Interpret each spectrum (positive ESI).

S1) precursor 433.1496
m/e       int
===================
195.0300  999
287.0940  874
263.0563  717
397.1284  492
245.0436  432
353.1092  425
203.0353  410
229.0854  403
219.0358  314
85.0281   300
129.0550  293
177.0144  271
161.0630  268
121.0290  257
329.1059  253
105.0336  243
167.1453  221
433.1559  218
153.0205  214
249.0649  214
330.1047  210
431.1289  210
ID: Ion formula probably C22H25O9+. A better scan would help confirm this. Eluted at 212 s.

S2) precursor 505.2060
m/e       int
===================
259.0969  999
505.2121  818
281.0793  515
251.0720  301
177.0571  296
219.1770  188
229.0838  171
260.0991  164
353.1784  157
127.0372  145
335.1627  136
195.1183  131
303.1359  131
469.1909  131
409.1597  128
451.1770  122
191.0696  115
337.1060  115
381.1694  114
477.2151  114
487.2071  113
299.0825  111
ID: Unknown. Eluted at 216 s.

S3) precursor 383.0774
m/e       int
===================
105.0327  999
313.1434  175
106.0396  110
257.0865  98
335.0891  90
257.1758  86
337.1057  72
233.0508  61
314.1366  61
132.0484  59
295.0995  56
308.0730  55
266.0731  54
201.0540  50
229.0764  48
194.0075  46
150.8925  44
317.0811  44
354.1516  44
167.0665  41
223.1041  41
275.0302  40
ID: Ion formula probably C20H15O8+. A better scan would help confirm this. Estimated probability 0.72. Eluted at 216 s.
Chance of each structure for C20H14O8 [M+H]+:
- (3,8-diacetyloxy-2-oxochromen-4-yl) benzoate, CC(=O)Oc1c(OC(=O)c2ccccc2)c2cccc(OC(C)=O)c2oc1=O 12%
- (4,8-diacetyloxy-2-oxochromen-3-yl) benzoate, CC(=O)Oc1c(OC(=O)c2ccccc2)c(=O)oc2c(OC(C)=O)cccc12 11%
- (4,5-diacetyloxy-2-oxochromen-3-yl) benzoate, CC(=O)Oc1cccc2oc(=O)c(OC(=O)c3ccccc3)c(OC(C)=O)c12 8%
- (3,7-diacetyloxy-2-oxochromen-4-yl) benzoate, CC(=O)Oc1ccc2c(OC(=O)c3ccccc3)c(OC(C)=O)c(=O)oc2c1 6%
- (3,5-diacetyloxy-2-oxochromen-4-yl) benzoate, CC(=O)Oc1c(OC(=O)c2ccccc2)c2c(OC(C)=O)cccc2oc1=O 6%
- not listed 57%
Peaks:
- 201.0540 C12H9O3+ (loss of C8H6O5)
- 105.0327 C7H5O+

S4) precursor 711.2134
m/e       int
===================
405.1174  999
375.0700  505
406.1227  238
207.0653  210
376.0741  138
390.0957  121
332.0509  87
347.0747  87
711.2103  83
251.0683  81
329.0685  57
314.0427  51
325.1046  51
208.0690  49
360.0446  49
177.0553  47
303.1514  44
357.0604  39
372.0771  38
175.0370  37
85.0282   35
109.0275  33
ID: Ion C32H39O18+, likely [M+H]+ of C32H38O18; structure open. Estimated probability 0.83. Eluted at 222 s.
Peaks:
- 711.2103 C32H39O18+ precursor
- 405.1174 C20H21O9+
- 390.0957 C19H18O9+•
- 375.0700 C18H15O9+
- 347.0747 C17H15O8+
- 207.0653 C11H11O4+
- 177.0553 C10H9O3+

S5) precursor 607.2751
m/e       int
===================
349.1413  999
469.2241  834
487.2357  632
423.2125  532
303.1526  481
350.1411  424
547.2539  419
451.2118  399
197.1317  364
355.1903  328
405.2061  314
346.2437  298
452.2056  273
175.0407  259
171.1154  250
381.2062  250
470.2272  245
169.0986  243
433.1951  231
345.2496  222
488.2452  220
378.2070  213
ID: The ion is C31H43O12+. A better scan would help confirm this. Eluted at 224 s.

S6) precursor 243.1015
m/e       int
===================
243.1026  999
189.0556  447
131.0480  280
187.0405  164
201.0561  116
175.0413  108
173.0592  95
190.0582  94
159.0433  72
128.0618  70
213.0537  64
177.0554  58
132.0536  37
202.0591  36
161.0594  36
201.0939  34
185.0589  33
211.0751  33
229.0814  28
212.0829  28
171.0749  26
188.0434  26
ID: The ion is C15H15O3+. A better scan would help confirm this. Eluted at 225 s.

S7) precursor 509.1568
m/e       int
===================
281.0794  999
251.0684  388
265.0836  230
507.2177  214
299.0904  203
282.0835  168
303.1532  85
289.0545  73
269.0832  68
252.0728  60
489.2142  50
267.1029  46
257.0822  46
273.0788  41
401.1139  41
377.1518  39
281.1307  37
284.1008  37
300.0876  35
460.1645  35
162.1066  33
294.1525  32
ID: Likely metal adduct ion. Estimated probability 0.57. Eluted at 225 s.

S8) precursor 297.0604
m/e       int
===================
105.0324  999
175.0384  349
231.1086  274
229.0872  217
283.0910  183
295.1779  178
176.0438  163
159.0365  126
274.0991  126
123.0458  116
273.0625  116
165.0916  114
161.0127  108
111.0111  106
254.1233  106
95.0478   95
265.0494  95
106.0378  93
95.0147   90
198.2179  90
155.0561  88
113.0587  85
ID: Ion formula probably C13H13O8+. Eluted at 225 s.

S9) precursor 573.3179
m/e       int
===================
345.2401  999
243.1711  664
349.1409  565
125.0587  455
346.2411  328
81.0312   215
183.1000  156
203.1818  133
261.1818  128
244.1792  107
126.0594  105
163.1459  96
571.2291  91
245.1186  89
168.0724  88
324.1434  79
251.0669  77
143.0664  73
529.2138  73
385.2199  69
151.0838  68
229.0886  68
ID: Ion formula probably C34H46NaO6+. Estimated probability 0.57. Eluted at 230 s.
Peaks:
- 349.1409 C20H22NaO4+
- 345.2401 C20H34NaO3+
- 261.1818 C15H26NaO2+
- 251.0669 C14H12NaO3+
- 243.1711 C15H24NaO+
- 183.1000 C8H16NaO3+
- 81.0312 C3H6NaO+

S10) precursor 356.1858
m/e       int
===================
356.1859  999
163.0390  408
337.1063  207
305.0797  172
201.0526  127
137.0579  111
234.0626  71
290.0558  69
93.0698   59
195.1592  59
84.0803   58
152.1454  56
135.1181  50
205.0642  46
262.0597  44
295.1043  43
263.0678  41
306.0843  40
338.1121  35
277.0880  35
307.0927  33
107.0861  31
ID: The ion is C21H26NO4+. A better scan would help confirm this. Eluted at 231 s.

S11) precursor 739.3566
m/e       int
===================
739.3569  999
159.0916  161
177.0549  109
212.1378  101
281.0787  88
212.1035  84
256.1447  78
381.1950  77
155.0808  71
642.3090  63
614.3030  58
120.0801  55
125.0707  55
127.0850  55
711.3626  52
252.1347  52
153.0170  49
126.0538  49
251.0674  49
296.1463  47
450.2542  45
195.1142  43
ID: Precursor loses CO to 711.3626. Fragments with one fitting formula: 159.0916 C10H11N2+, 120.0801 C8H10N+. Eluted at 231 s.

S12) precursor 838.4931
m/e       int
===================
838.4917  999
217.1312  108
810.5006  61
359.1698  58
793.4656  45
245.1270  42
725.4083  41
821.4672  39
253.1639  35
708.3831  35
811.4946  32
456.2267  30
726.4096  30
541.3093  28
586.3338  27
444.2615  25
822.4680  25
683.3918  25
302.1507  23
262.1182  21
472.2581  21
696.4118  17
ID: Precursor loses NH3 to 821.4672, CO to 810.5006. Eluted at 232 s.

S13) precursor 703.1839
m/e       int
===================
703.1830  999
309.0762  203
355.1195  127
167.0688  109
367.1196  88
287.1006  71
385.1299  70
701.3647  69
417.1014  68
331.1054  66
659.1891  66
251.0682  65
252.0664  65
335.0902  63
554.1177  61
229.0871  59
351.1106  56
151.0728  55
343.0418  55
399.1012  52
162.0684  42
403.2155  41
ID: Ion formula probably C31H36NaO17+. A better scan would help confirm this. Estimated probability 0.82. Eluted at 232 s.
Peaks:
- 703.1830 C31H36NaO17+ precursor
- 367.1196 C12H24NaO11+
- 355.1195 C11H24NaO11+
- 343.0418 C15H12NaO8+
- 309.0762 C18H13O5+
- 251.0682 C14H12NaO3+
- 167.0688 C7H12NaO3+
- 162.0684 C10H10O2+•
- 151.0728 C7H12NaO2+

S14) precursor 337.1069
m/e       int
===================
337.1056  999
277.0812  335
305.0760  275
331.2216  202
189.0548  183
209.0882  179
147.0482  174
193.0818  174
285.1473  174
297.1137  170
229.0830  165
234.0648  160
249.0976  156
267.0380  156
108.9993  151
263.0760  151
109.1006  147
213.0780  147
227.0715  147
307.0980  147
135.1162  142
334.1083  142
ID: Ion formula probably C20H17O5+. Some main peaks are unassigned, so the spectrum may be mixed. Eluted at 232 s.

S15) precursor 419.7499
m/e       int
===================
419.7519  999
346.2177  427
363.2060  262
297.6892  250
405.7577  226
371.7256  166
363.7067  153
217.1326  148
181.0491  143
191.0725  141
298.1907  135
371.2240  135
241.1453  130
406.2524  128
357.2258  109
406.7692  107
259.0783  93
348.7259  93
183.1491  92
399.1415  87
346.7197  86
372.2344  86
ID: No confident match or formula. Eluted at 233 s.

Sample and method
Organism: Citrus sinensis
Instrument: maXis 4G
Preparation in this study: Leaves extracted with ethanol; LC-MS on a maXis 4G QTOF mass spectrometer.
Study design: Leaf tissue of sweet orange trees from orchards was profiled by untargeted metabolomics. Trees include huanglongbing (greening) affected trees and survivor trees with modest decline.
Method: maXis 4G LC-MS
Extract: ethanol
Material: leaf
Data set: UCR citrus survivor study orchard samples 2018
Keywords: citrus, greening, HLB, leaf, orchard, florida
